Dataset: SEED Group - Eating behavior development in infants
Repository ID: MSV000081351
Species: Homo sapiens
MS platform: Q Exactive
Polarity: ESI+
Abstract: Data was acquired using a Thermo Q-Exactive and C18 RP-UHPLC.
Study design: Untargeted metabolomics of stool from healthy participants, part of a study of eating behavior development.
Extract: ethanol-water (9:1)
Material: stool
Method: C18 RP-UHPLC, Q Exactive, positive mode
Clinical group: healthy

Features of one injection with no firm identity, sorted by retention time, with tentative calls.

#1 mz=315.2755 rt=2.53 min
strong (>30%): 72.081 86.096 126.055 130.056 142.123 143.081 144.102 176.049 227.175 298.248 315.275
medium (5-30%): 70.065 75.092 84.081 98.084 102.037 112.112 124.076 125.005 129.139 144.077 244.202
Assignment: Losses from the precursor: NH3 to 298.248. Fragments with one fitting formula: 144.102 C7H14NO2+, 144.077 C5H10N3O2+, 143.081 C6H11N2O2+, 142.123 C8H16NO+, 129.139 C7H17N2+, 112.112 C7H14N+, 86.096 C5H12N+, 84.081 C5H10N+, 75.092 C3H11N2+, 72.081 C4H10N+, 70.065 C4H8N+. Commonly read as 86.096 (leucine or isoleucine immonium), 84.081 (lysine or pipecolate immonium), 70.065 (proline immonium), though other structures fit.

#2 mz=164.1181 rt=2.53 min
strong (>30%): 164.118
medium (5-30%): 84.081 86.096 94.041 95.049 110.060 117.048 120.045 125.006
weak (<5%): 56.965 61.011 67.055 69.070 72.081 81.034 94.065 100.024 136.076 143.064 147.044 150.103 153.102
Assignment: Fragments with one fitting formula: 150.103 C8H12N3+, 95.049 C6H7O+, 94.065 C6H8N+, 84.081 C5H10N+, 72.081 C4H10N+, 69.070 C5H9+, 67.055 C5H7+. Commonly read as 84.081 (lysine or pipecolate immonium), though other structures fit.

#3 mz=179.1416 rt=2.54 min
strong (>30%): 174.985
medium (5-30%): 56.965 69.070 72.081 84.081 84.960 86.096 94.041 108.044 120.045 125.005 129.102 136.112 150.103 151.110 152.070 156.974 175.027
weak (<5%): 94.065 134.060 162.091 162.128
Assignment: Losses from the precursor: C2H4 to 151.110. Fragments with one fitting formula: 150.103 C8H12N3+, 136.112 C9H14N+, 69.070 C5H9+.

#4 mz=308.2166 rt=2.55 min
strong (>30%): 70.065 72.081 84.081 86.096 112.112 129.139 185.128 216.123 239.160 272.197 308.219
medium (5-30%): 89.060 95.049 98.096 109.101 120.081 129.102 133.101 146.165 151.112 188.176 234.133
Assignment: Ion formula probably C13H30N3O5+.
Annotated peaks: 308.219: precursor; 272.197: C13H26N3O3+; 239.160: C9H23N2O5+; 234.133: C10H20NO5+; 216.123: C10H18NO4+; 188.176: C9H22N3O+; 151.112: C10H15O+; 146.165: C7H20N3+; 129.139: C7H17N2+; 129.102: C6H13N2O+; 120.081: C8H10N+; 112.112: C7H14N+; 109.101: C8H13+; 98.096: C6H12N+; 95.049: C6H7O+; 89.060: C4H9O2+; 86.096: C5H12N+; 84.081: C5H10N+; 72.081: C4H10N+; 70.065: C4H8N+

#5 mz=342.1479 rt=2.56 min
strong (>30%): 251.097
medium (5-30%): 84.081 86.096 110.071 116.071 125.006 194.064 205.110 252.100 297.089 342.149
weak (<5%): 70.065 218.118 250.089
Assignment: Fragments with one fitting formula: 116.071 C5H10NO2+, 110.071 C5H8N3+, 86.096 C5H12N+, 84.081 C5H10N+. Commonly read as 86.096 (leucine or isoleucine immonium), though other structures fit. Formula candidates: C15H24N3O4S+ 0.49.

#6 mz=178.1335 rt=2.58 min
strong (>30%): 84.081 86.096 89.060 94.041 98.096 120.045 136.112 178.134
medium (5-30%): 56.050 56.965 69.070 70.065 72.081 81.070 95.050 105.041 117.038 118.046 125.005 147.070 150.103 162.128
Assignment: Ion formula probably C10H16N3+.
Annotated peaks: 178.134: precursor; 150.103: C8H12N3+; 136.112: C9H14N+; 98.096: C6H12N+; 86.096: C5H12N+; 84.081: C5H10N+; 81.070: C6H9+; 72.081: C4H10N+; 70.065: C4H8N+; 69.070: C5H9+; 56.050: C3H6N+

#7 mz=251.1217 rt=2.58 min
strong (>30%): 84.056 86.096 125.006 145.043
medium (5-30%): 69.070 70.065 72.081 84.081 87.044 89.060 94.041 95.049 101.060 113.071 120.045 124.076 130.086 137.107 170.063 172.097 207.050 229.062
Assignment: Fragments with one fitting formula: 137.107 C8H13N2+, 130.086 C6H12NO2+, 124.076 C7H10NO+, 113.071 C5H9N2O+, 95.049 C6H7O+, 86.096 C5H12N+, 84.081 C5H10N+, 84.056 C3H6N3+, 72.081 C4H10N+, 70.065 C4H8N+, 69.070 C5H9+. Commonly read as 86.096 (leucine or isoleucine immonium), 84.081 (lysine or pipecolate immonium), though other structures fit.

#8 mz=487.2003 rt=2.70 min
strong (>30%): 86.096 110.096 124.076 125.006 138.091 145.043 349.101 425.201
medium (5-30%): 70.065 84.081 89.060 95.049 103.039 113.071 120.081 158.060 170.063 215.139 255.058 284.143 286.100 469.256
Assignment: Fragments with one fitting formula: 138.091 C8H12NO+, 124.076 C7H10NO+, 120.081 C8H10N+, 113.071 C5H9N2O+, 110.096 C7H12N+, 103.039 C4H7O3+, 95.049 C6H7O+, 89.060 C4H9O2+, 86.096 C5H12N+, 84.081 C5H10N+, 70.065 C4H8N+. Commonly read as 120.081 (phenylalanine immonium), 89.060 (polyethylene glycol unit), 86.096 (leucine or isoleucine immonium), though other structures fit. Formula candidates: C24H31N4O5S+ 0.10.

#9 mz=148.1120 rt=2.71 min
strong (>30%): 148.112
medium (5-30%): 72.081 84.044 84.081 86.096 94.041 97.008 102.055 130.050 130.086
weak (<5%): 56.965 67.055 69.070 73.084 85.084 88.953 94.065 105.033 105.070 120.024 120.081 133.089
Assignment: Composition C10H14N+; not identified further.

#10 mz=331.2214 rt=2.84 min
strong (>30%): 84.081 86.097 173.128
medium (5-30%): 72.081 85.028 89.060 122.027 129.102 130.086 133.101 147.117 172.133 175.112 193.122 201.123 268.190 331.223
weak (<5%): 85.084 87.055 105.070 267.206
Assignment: Fragments with one fitting formula: 173.128 C8H17N2O2+, 172.133 C9H18NO2+, 147.117 C11H15+, 130.086 C6H12NO2+, 129.102 C6H13N2O+, 89.060 C4H9O2+, 86.097 C5H12N+, 85.028 C4H5O2+, 84.081 C5H10N+, 72.081 C4H10N+. Commonly read as 86.097 (leucine or isoleucine immonium), 84.081 (lysine or pipecolate immonium), though other structures fit. Formula candidates: C16H31N2O5+ 0.17.

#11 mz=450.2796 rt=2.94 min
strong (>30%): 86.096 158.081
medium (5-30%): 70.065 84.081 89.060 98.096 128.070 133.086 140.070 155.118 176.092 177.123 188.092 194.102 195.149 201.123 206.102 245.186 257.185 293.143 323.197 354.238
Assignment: Fragments with one fitting formula: 158.081 C7H12NO3+, 155.118 C8H15N2O+, 140.070 C7H10NO2+, 128.070 C6H10NO2+, 98.096 C6H12N+, 89.060 C4H9O2+, 86.096 C5H12N+, 84.081 C5H10N+, 70.065 C4H8N+. Commonly read as 89.060 (polyethylene glycol unit), 86.096 (leucine or isoleucine immonium), though other structures fit. Formula candidates: C20H40N3O8+ 0.10.

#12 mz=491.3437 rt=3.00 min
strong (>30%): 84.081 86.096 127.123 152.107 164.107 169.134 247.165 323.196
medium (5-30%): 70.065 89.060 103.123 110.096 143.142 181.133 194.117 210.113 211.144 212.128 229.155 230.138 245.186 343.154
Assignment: Fragments with one fitting formula: 169.134 C9H17N2O+, 164.107 C10H14NO+, 152.107 C9H14NO+, 127.123 C7H15N2+, 110.096 C7H12N+, 103.123 C5H15N2+, 89.060 C4H9O2+, 86.096 C5H12N+, 84.081 C5H10N+, 70.065 C4H8N+. Commonly read as 86.096 (leucine or isoleucine immonium), 84.081 (lysine or pipecolate immonium), 70.065 (proline immonium), though other structures fit. Formula candidates: C23H47N4O7+ 0.35.

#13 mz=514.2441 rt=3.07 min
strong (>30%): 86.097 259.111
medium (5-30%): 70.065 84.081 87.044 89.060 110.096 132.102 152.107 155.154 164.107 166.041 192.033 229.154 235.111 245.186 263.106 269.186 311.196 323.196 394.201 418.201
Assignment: Fragments with one fitting formula: 164.107 C10H14NO+, 155.154 C9H19N2+, 152.107 C9H14NO+, 132.102 C6H14NO2+, 110.096 C7H12N+, 89.060 C4H9O2+, 87.044 C4H7O2+, 86.097 C5H12N+, 84.081 C5H10N+, 70.065 C4H8N+. Commonly read as 86.097 (leucine or isoleucine immonium), though other structures fit. Formula candidates: C29H32N5O4+ 0.10.

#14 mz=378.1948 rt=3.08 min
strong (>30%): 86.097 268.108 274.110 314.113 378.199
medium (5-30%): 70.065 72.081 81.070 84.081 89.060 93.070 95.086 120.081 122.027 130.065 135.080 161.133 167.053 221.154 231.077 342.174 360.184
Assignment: C17H32NO6S+; most likely C17H31NO6S as [M+H]+. No structure assigned. A better scan would help confirm this.
Annotated peaks: 360.184: C17H30NO5S+; 342.174: C17H28NO4S+; 274.110: C12H20NO4S+; 221.154: C14H21O2+; 167.053: C9H11OS+; 161.133: C12H17+; 135.080: C9H11O+; 130.065: C9H8N+; 122.027: C3H8NO2S+; 120.081: C8H10N+; 95.086: C7H11+; 93.070: C7H9+; 89.060: C4H9O2+; 86.097: C5H12N+; 84.081: C5H10N+; 81.070: C6H9+; 72.081: C4H10N+; 70.065: C4H8N+

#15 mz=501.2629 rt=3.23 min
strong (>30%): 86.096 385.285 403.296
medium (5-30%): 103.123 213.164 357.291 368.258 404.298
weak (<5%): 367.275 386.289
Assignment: Fragments with one fitting formula: 103.123 C5H15N2+, 86.096 C5H12N+. Commonly read as 86.096 (leucine or isoleucine immonium), though other structures fit.

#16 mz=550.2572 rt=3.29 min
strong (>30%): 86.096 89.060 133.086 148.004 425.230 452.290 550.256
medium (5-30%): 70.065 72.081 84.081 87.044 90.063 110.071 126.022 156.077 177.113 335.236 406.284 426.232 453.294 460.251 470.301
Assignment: Ion formula probably C27H40N3O7S+.
Annotated peaks: 550.256: precursor; 470.301: C27H40N3O4+; 460.251: C26H38NO4S+; 452.290: C27H38N3O3+; 406.284: C26H36N3O+; 156.077: C6H10N3O2+; 126.022: C2H8NO3S+; 110.071: C5H8N3+; 87.044: C4H7O2+; 86.096: C5H12N+; 84.081: C5H10N+; 72.081: C4H10N+; 70.065: C4H8N+

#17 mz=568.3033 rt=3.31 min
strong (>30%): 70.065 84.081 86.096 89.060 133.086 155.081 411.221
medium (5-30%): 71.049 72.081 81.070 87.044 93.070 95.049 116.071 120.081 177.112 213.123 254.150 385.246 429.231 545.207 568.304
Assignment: Fragments with one fitting formula: 155.081 C7H11N2O2+, 120.081 C8H10N+, 116.071 C5H10NO2+, 95.049 C6H7O+, 93.070 C7H9+, 89.060 C4H9O2+, 87.044 C4H7O2+, 86.096 C5H12N+, 84.081 C5H10N+, 81.070 C6H9+, 72.081 C4H10N+, 71.049 C4H7O+, 70.065 C4H8N+. Commonly read as 120.081 (phenylalanine immonium), 89.060 (polyethylene glycol unit), 86.096 (leucine or isoleucine immonium), though other structures fit.

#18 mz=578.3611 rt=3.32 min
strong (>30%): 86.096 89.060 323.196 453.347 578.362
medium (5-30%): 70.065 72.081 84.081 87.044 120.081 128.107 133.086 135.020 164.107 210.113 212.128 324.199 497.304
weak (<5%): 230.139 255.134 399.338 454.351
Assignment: Fragments with one fitting formula: 120.081 C8H10N+, 89.060 C4H9O2+, 87.044 C4H7O2+, 86.096 C5H12N+, 84.081 C5H10N+, 72.081 C4H10N+, 70.065 C4H8N+. Commonly read as 89.060 (polyethylene glycol unit), 86.096 (leucine or isoleucine immonium), 84.081 (lysine or pipecolate immonium), though other structures fit.

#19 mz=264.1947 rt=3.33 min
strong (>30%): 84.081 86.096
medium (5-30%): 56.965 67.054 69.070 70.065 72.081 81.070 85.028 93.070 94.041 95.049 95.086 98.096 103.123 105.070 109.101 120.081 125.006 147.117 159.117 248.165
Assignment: Fragments with one fitting formula: 159.117 C12H15+, 147.117 C11H15+, 120.081 C8H10N+, 109.101 C8H13+, 105.070 C8H9+, 103.123 C5H15N2+, 98.096 C6H12N+, 95.086 C7H11+, 95.049 C6H7O+, 93.070 C7H9+, 86.096 C5H12N+, 85.028 C4H5O2+, 84.081 C5H10N+, 81.070 C6H9+, 72.081 C4H10N+, 70.065 C4H8N+, 69.070 C5H9+, 67.054 C5H7+. Commonly read as 86.096 (leucine or isoleucine immonium), 84.081 (lysine or pipecolate immonium), though other structures fit. Formula candidates: C16H26NO2+ 0.45.

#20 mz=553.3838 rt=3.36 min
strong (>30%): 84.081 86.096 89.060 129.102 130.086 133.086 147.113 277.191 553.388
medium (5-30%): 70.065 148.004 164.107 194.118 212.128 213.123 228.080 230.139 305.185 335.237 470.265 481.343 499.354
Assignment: C30H53N2O7+; most likely C30H52N2O7 as [M+H]+. No structure assigned.
Annotated peaks: 553.388: precursor; 499.354: C30H47N2O4+; 481.343: C30H45N2O3+; 305.185: C17H25N2O3+; 277.191: C16H25N2O2+; 230.139: C11H20NO4+; 228.080: C17H10N+; 213.123: C10H17N2O3+; 212.128: C11H18NO3+; 194.118: C11H16NO2+; 164.107: C10H14NO+; 147.113: C6H15N2O2+; 130.086: C6H12NO2+; 129.102: C6H13N2O+; 86.096: C5H12N+; 84.081: C5H10N+; 70.065: C4H8N+
Structure candidates for C30H52N2O7 [M+H]+, most likely first: 0.14 CC(CCC(=O)NC(CCCCN)C(=O)O)C1CCC2C3C(O)C(O)C4CC(O)CCC4(C)C3CC(O)C12C (in silico); 0.03 CC(CCC(=O)NC(CCCCN)C(=O)O)C1CCC2C3C(O)CC4CC(O)CC(O)C4(C)C3CC(O)C12C (in silico); 0.83 not listed

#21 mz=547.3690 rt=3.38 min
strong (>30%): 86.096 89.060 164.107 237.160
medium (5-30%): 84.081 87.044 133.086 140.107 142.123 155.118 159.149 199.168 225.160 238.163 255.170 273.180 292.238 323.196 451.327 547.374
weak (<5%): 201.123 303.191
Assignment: Fragments with one fitting formula: 164.107 C10H14NO+, 159.149 C8H19N2O+, 155.118 C8H15N2O+, 142.123 C8H16NO+, 140.107 C8H14NO+, 89.060 C4H9O2+, 87.044 C4H7O2+, 86.096 C5H12N+, 84.081 C5H10N+. Commonly read as 89.060 (polyethylene glycol unit), 86.096 (leucine or isoleucine immonium), 84.081 (lysine or pipecolate immonium), though other structures fit.

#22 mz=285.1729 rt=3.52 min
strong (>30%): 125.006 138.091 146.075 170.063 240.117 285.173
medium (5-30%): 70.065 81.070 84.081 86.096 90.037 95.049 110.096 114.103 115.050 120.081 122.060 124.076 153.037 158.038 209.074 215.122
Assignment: [M+H]+ of C13H24N4OS; a weak lead is CN=C(NC)NCCSCc1ccc(CN(C)C)o1 or something close to it. Class: Organonitrogen compounds.
Annotated peaks: 285.173: precursor; 240.117: C11H18N3OS+; 215.122: C10H19N2OS+; 170.063: C8H12NOS+; 158.038: C5H8N3OS+; 153.037: C8H9OS+; 146.075: C5H12N3S+; 138.091: C8H12NO+; 125.006: C6H5OS+; 124.076: C7H10NO+; 122.060: C7H8NO+; 120.081: C8H10N+; 114.103: C5H12N3+; 110.096: C7H12N+; 95.049: C6H7O+; 90.037: C3H8NS+; 86.096: C5H12N+; 84.081: C5H10N+; 81.070: C6H9+; 70.065: C4H8N+
Structure candidates for C13H24N4OS [M+H]+, most likely first: 0.42 CN=C(NC)NCCSCc1ccc(CN(C)C)o1; 0.03 CNC(=CN)NCCSCc1ccc(CN(C)C)o1; 0.55 not listed
